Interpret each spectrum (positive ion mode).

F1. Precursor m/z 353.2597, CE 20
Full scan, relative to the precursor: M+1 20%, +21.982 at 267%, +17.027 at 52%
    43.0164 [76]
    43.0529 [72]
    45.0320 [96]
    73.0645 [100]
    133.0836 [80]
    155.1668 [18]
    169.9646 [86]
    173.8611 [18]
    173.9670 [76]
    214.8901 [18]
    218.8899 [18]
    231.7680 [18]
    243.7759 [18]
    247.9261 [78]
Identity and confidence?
Low-mass fragments fit 45.0320 C2H5O+, 43.0529 C3H7+, 43.0164 C2H3O+. RT = 23.8 min

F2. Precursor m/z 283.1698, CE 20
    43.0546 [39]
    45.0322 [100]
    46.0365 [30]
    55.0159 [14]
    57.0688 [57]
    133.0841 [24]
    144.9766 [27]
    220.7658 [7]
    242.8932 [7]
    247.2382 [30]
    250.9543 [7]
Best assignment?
Low-mass fragments fit 57.0688 C4H9+, 55.0159 C3H3O+, 45.0322 C2H5O+, 43.0546 C3H7+. Ranked ion formulas (unconfirmed): C19H23O2+ 0.25. The spectrum may be mixed. RT = 23.9 min

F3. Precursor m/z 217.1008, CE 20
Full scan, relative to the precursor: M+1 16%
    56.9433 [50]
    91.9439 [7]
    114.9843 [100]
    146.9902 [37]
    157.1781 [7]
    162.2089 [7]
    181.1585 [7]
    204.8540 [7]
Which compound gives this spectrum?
Reads as inorganic or metal-containing ion. A better scan would help confirm this. RT = 23.9 min

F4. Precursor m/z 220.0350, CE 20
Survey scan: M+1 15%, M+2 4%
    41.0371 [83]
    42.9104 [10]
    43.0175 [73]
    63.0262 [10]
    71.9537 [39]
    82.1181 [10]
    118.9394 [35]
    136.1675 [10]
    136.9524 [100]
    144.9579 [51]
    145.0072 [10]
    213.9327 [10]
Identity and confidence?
Reads as inorganic or metal-containing ion. A better scan would help confirm this. RT = 23.8 min

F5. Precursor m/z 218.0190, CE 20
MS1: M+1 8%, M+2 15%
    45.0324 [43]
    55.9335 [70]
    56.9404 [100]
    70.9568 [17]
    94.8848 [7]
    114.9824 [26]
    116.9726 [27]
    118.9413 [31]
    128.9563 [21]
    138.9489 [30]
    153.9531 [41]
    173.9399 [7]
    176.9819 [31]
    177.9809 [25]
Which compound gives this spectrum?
Reads as inorganic or metal-containing ion. RT = 23.9 min

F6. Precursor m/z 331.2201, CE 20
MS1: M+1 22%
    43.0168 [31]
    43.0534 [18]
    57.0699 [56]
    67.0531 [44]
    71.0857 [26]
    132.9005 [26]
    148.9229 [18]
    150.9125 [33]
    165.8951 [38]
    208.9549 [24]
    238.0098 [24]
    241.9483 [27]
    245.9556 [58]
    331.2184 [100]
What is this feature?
Best ion formula, uncertain: C16H31N2O5+. The call may need more than this one scan. Some main peaks are unassigned, so the spectrum may be mixed. RT = 23.8 min

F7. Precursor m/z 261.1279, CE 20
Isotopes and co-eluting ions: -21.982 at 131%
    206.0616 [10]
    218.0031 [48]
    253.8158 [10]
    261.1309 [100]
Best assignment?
The ion is C10H22NaO6+. Another ion of the same compound would help confirm this. RT = 23.9 min

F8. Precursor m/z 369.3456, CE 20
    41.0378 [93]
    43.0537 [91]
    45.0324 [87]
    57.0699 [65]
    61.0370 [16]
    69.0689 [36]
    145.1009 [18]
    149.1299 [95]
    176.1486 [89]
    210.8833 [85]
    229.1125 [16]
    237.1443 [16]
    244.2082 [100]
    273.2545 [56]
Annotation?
Low-mass fragments fit 69.0689 C5H9+, 57.0699 C4H9+, 45.0324 C2H5O+, 43.0537 C3H7+, 41.0378 C3H5+. The spectrum may be mixed. RT = 23.9 min

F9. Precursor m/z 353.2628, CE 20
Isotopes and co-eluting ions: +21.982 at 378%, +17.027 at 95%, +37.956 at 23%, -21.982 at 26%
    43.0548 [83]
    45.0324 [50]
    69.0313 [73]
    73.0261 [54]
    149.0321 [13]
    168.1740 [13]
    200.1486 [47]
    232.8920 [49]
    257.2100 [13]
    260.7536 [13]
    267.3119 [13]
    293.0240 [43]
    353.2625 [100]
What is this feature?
Low-mass fragments fit 168.1740 C11H22N+, 45.0324 C2H5O+, 43.0548 C3H7+. RT = 23.9 min

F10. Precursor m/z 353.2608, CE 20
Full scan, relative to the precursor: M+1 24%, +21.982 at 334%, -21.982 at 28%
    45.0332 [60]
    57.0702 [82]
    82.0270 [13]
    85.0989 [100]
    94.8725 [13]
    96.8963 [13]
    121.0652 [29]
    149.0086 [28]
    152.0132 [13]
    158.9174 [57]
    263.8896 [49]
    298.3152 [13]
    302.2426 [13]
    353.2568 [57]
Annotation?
Low-mass fragments fit 85.0989 C6H13+, 57.0702 C4H9+, 45.0332 C2H5O+. Ranked ion formulas (unconfirmed): C20H37N2OS+ 0.09. RT = 23.9 min

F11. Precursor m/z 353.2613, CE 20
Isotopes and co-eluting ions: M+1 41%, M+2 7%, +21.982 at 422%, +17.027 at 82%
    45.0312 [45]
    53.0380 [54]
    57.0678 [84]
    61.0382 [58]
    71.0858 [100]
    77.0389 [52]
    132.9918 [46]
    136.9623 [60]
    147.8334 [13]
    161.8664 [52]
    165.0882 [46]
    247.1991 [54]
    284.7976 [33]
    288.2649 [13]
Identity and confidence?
Low-mass fragments fit 71.0858 C5H11+, 57.0678 C4H9+. RT = 23.9 min

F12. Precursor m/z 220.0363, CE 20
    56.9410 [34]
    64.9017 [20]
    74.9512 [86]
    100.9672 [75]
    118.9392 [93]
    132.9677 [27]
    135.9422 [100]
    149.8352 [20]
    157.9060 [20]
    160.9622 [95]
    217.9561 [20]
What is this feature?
Reads as inorganic or metal-containing ion. RT = 23.9 min

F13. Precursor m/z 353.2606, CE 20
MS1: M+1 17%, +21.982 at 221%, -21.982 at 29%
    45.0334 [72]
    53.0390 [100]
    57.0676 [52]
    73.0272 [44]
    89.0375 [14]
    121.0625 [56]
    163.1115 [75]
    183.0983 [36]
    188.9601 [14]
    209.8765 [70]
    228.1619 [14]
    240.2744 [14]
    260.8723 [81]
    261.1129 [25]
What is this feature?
Low-mass fragments fit 73.0272 C3H5O2+, 53.0390 C4H5+, 45.0334 C2H5O+. RT = 23.8 min

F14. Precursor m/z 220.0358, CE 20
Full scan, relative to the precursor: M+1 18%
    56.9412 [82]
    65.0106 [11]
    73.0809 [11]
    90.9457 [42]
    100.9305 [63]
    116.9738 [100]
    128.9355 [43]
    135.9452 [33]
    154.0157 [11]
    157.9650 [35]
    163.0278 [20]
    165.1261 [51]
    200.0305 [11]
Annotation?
Reads as inorganic or metal-containing ion. RT = 23.8 min

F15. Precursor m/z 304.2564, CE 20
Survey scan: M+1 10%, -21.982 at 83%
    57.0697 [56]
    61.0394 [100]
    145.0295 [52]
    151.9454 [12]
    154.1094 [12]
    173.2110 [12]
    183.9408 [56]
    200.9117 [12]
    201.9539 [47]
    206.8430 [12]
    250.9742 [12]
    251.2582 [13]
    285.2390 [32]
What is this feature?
Best ion formula, uncertain: C18H35NNaO+. Another ion of the same compound would help confirm this. Some main peaks are unassigned, so the spectrum may be mixed. RT = 23.9 min

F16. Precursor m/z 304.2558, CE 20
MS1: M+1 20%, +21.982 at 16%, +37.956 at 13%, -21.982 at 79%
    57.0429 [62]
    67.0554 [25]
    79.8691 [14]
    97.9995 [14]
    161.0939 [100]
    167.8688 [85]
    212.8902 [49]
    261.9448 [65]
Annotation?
Best ion formula, uncertain: C18H35NNaO+. Another ion of the same compound would help confirm this. Some main peaks are unassigned, so the spectrum may be mixed. RT = 23.9 min

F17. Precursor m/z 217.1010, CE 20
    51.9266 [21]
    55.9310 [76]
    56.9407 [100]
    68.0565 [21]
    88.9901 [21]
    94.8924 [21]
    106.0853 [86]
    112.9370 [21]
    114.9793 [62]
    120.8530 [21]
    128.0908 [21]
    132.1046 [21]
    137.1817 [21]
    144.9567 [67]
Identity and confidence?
Reads as inorganic or metal-containing ion. A better scan would help confirm this. RT = 23.9 min

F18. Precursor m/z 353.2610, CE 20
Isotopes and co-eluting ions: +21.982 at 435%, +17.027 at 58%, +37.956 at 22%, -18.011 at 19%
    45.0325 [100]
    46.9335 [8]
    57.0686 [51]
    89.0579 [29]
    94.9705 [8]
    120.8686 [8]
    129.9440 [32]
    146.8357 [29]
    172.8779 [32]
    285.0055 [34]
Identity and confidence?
Low-mass fragments fit 89.0579 C4H9O2+, 57.0686 C4H9+, 45.0325 C2H5O+. Possible markers: 89.0579 (polyethylene glycol unit). RT = 23.9 min

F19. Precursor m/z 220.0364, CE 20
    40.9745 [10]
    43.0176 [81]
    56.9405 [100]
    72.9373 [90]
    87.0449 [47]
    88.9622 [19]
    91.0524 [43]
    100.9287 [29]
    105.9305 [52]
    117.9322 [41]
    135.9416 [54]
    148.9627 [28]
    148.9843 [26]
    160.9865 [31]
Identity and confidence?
Reads as inorganic or metal-containing ion. RT = 23.9 min

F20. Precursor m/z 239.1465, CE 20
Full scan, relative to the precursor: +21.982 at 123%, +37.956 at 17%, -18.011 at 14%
    43.0175 [14] = C2H3O+ loss of C8H20O5
    45.0329 [100] = C2H5O+ loss of C8H18O5
    56.9416 [10]
    70.9563 [10]
    73.0282 [13] = C3H5O2+ loss of C7H18O4
    142.9775 [9]
    149.0092 [10]
    164.9786 [10]
What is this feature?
Ion C10H23O6+, likely [M+H]+ of C10H22O6; structure open. A better scan would help confirm this. RT = 23.8 min.
Ranked candidates for C10H22O6 [M+H]+: pentaethylene glycol, OCCOCCOCCOCCOCCO: 0.27; not listed: 0.73

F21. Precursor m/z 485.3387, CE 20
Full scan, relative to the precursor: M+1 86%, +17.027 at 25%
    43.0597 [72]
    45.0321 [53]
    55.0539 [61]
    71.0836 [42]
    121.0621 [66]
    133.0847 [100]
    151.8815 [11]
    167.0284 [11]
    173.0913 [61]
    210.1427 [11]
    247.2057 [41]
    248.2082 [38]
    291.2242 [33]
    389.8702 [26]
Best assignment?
Low-mass fragments fit 71.0836 C5H11+, 55.0539 C4H7+, 45.0321 C2H5O+. RT = 23.9 min

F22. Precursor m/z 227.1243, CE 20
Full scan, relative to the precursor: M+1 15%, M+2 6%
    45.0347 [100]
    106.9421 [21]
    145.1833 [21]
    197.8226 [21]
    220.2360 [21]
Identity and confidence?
Low-mass fragments fit 45.0347 C2H5O+. Ranked ion formulas (unconfirmed): C12H19O4+ 0.09. RT = 23.8 min

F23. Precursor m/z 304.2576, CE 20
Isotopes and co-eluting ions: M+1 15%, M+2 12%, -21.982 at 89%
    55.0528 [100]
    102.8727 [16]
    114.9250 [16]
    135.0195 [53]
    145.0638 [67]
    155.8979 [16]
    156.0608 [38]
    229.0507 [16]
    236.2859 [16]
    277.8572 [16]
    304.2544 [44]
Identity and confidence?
Best ion formula, uncertain: C18H35NNaO+. Another ion of the same compound would help confirm this. RT = 23.9 min

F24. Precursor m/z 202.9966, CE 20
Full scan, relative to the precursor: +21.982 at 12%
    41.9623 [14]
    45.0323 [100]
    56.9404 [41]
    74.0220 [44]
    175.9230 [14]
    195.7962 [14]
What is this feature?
Reads as inorganic or metal-containing ion. A better scan would help confirm this. RT = 23.8 min

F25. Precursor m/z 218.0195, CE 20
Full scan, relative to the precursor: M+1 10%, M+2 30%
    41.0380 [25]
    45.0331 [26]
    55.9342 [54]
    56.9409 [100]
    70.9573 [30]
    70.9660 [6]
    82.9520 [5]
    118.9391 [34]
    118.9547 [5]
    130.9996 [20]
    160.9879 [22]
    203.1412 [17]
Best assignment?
Reads as inorganic or metal-containing ion. RT = 23.9 min

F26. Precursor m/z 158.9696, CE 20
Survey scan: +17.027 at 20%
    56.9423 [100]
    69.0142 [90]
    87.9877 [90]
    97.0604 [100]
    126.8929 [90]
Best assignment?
Reads as inorganic or metal-containing ion. A better scan would help confirm this. RT = 23.9 min

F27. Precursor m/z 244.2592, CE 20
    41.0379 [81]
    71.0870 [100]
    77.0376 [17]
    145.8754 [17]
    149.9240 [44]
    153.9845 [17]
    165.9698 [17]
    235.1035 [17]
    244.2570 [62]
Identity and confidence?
Low-mass fragments fit 41.0379 C3H5+. RT = 23.9 min

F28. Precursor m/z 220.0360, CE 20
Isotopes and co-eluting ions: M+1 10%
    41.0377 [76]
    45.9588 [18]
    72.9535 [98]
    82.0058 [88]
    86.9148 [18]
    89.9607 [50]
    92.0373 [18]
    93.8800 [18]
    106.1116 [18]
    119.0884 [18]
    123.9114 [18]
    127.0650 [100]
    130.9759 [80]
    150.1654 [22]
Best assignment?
Reads as inorganic or metal-containing ion. A better scan would help confirm this. RT = 23.9 min

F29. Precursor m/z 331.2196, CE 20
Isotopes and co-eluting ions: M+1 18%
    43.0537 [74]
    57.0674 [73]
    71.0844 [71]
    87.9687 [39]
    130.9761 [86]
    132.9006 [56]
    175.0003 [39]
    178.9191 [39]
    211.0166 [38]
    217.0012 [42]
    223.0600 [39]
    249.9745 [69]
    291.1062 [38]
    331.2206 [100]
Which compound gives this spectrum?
Low-mass fragments fit 71.0844 C5H11+, 43.0537 C3H7+. RT = 23.8 min

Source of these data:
Species: Homo sapiens
MS platform: Bruker TIMS tof MS
Sample: material: urine; extract: FASP filtrate; chromatography: Reversed phase; Bruker Intensity Solo 1.8 C18-2 (2.1 × 100 mm 1.8 μm 90 Å); sample source: Urine; factor: Metabolite peak Area
Dataset: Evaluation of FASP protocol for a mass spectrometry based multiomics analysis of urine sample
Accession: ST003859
